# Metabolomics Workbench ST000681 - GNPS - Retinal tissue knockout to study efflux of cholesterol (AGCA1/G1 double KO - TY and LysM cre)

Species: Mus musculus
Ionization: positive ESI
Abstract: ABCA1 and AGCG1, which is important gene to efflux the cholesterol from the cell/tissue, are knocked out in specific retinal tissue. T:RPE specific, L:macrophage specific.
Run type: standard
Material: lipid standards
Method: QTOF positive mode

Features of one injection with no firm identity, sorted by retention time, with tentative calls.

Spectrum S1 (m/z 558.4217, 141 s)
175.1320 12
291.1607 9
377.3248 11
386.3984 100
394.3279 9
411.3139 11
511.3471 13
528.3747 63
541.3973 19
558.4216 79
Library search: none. No formula scored well.

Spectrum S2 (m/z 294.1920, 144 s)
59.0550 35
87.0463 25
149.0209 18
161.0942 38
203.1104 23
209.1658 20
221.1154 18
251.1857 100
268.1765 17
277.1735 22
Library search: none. No formula scored well. Precursor loses HNCO to 251.1857.

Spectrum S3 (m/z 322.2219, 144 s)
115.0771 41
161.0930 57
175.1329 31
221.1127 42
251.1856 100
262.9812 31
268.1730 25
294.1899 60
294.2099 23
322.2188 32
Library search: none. No formula scored well. Precursor loses C2H4 to 294.1899.

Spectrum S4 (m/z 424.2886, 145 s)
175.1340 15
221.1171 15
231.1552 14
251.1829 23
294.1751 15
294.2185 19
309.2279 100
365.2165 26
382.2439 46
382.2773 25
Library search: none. No formula scored well. Precursor loses C2H2O to 382.2773.

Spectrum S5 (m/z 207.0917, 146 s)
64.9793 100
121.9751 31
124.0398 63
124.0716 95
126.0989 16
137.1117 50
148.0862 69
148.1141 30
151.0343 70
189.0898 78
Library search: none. No formula scored well.

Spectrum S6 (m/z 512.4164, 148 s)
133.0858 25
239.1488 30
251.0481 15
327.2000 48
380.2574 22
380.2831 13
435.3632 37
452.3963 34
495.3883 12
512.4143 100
Likely formula C26H54O8 ([M+NH4]+, ion C26H58NO8+).

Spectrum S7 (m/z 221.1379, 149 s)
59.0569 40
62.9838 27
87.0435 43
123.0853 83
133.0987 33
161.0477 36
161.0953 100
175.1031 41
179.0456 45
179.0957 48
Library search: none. No formula scored well. Fragments with one fitting formula: 87.0435 C4H7O2+.

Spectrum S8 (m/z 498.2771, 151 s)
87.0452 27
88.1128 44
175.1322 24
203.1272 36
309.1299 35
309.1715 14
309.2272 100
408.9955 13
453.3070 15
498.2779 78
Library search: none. No formula scored well. Fragments with one fitting formula: 88.1128 C5H14N+.

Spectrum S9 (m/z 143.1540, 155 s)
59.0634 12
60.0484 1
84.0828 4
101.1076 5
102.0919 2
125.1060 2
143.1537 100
Ion formula probably C8H19N2+. This scan alone may not settle the call.

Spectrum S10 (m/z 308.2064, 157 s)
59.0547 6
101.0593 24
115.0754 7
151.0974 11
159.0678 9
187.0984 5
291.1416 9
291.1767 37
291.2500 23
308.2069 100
Ion formula probably C14H30NO6+. The call may need more than this one scan.

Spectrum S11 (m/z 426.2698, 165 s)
101.0604 24 C5H9O2+
149.0233 100 C8H5O3+
159.1010 10 C8H15O3+
175.1312 13
279.1584 11 C16H23O4+
337.2206 42 C16H33O7+ (loss of C3H7NO2)
367.2709 10
395.2639 53
409.2783 77
412.2909 31
Ion formula probably C19H40NO9+. The call may need more than this one scan.
Structure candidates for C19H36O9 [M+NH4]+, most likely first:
  0.13 O=C(O)CCCCCCCC(=O)OCCOCCOCCOCCOCCO (in silico)
  0.87 not listed

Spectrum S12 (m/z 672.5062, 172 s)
189.1116 2 C9H17O4+
227.1265 8 C12H19O4+
381.2267 8
394.3001 1
399.2365 18 C21H35O7+
467.3684 14
483.3662 15 C28H51O6+
637.4665 28 C37H65O8+ (loss of H2O + NH3)
655.4837 5
672.5010 100 C37H70NO9+ precursor
Ion formula probably C37H70NO9+.

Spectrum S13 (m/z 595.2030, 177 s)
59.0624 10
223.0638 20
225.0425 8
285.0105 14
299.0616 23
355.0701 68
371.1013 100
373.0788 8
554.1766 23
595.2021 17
Reads as siloxane background ion.

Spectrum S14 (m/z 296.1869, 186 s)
121.0286 3
149.0233 100 C8H5O3+
205.0855 15
279.1583 18 C16H23O4+ (loss of NH3)
Likely Dibutyl phthalate, CCCCOC(=O)c1ccccc1C(=O)OCCCC or a close isomer (C16H22O4, [M+NH4]+). Likely class: Benzene and substituted derivatives.
Structure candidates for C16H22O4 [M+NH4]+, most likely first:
  0.45 Dibutyl phthalate, CCCCOC(=O)c1ccccc1C(=O)OCCCC
  0.03 Diisobutyl phthalate, CC(C)COC(=O)c1ccccc1C(=O)OCC(C)C
  0.52 not listed

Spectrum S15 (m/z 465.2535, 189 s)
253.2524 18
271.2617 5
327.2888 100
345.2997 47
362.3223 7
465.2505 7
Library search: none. Formula candidates: C22H43O6P2+ (87% of fragment height).

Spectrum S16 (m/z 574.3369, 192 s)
149.0227 55 C8H5O3+
159.0645 27 C7H11O4+
205.0861 38 C12H13O3+
279.1588 100 C16H23O4+
327.2189 28 C21H29NO2+•
367.2798 89
381.2979 40 C23H41O4+
441.3155 10
443.2627 34 C23H39O8+
518.3657 19
Ion formula probably C32H48NO8+.

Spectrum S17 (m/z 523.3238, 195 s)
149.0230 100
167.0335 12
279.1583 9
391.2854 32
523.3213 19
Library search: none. Formula candidates: C27H48NaO8+ (95% of fragment height).

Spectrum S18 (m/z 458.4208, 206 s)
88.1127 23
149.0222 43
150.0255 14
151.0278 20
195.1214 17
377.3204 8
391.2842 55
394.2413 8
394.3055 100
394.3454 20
Ion formula probably C27H56NO4+. This scan alone may not settle the call. Some main peaks are unassigned, so the spectrum may be mixed.

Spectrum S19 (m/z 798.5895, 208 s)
149.0229 18 C8H5O3+
167.0333 7 C8H7O4+
279.1585 9 C16H23O4+
301.1408 19
391.2830 100 C24H39O4+
413.2651 74
449.3389 4 C31H45O2+
691.4205 24
798.5881 8 C48H80NO8+ precursor
Ion formula probably C48H80NO8+. This ion alone may not settle the call.

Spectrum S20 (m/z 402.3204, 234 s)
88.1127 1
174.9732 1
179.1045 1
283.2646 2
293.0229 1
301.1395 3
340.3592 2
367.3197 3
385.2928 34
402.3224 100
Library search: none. Formula candidates: C22H44NO5+ (35% of fragment height). The first would be C22H40O5 as [M+NH4]+. Precursor loses NH3 to 385.2928.

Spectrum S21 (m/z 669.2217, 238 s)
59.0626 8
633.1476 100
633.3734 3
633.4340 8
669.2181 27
Reads as siloxane background ion. This scan alone may not settle the call.

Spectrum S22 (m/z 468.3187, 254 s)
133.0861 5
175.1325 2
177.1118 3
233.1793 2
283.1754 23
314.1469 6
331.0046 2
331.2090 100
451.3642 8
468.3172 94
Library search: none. No formula scored well.

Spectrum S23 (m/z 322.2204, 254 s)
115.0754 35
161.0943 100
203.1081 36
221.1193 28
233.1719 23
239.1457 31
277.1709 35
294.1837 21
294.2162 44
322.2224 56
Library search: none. No formula scored well. Fragments with one fitting formula: 115.0754 C6H11O2+.

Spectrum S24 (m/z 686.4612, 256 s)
149.0227 31 C8H5O3+
167.0336 7 C8H7O4+
205.0852 8 C12H13O3+
279.1588 27 C16H23O4+
301.1414 6
391.2824 60 C24H39O4+
413.2655 100
440.2901 14 C28H40O4+•
440.3226 7 C21H46NO8+
454.3013 30
Ion formula probably C40H64NO8+. This ion alone may not settle the call.

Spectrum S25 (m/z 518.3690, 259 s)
159.0649 56 C7H11O4+
265.2525 6 C18H33O+
350.3417 49 C23H44NO+
379.2294 8
381.2987 53 C23H41O4+
396.2577 100 C18H38NO8+
396.3918 16
441.3186 12 C25H45O6+ (loss of C2H7NO2)
501.3457 7
518.3674 44 C27H52NO8+ precursor
Ion formula probably C27H52NO8+.

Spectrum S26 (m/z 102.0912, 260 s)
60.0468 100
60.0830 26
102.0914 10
Ion formula probably C5H12NO+. Some main peaks are unassigned, so the spectrum may be mixed.

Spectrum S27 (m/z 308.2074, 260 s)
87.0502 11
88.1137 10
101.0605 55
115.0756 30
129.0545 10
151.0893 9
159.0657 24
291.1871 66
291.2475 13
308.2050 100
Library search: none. No formula scored well. Fragments with one fitting formula: 115.0756 C6H11O2+.

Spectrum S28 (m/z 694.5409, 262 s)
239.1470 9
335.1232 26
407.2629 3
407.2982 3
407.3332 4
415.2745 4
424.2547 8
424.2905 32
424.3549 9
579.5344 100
Ion formula probably C37H77NO8P+. This scan alone may not settle the call.

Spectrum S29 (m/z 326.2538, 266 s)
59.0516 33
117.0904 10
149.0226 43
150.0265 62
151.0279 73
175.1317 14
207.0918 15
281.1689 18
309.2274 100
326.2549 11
Ion formula probably C15H36NO6+. This scan alone may not settle the call. Some main peaks are unassigned, so the spectrum may be mixed.

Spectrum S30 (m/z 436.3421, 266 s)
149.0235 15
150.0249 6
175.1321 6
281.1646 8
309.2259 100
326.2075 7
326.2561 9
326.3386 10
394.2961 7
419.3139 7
Ion formula probably C26H46NO4+. Some main peaks are unassigned, so the spectrum may be mixed.

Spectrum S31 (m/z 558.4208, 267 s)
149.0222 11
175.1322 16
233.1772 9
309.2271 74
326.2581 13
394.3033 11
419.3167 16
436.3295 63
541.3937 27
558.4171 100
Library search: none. No formula scored well. Precursor loses NH3 to 541.3937.

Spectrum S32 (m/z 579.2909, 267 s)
301.1408 100 C16H22NaO4+
309.2252 4
436.3067 2
436.3385 3
541.3918 7
558.3148 2
558.4216 26
579.2933 12 C32H44NaO8+ precursor
Ion formula probably C32H44NaO8+. This scan alone may not settle the call.

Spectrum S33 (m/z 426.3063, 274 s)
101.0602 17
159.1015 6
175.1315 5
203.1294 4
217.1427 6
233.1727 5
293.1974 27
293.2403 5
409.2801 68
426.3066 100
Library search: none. Formula candidates: C20H44NO8+ (54% of fragment height). The first would be C20H40O8 as [M+NH4]+. Assuming C20H44NO8+: assigned ions: 409.2801 C20H41O8+, 217.1427 C11H21O4+, 159.1015 C8H15O3+, 101.0602 C5H9O2+. Precursor loses NH3 to 409.2801.

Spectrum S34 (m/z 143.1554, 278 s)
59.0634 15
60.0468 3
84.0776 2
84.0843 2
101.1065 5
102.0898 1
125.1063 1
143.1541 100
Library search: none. No formula scored well. Fragments with one fitting formula: 101.1065 C5H13N2+.
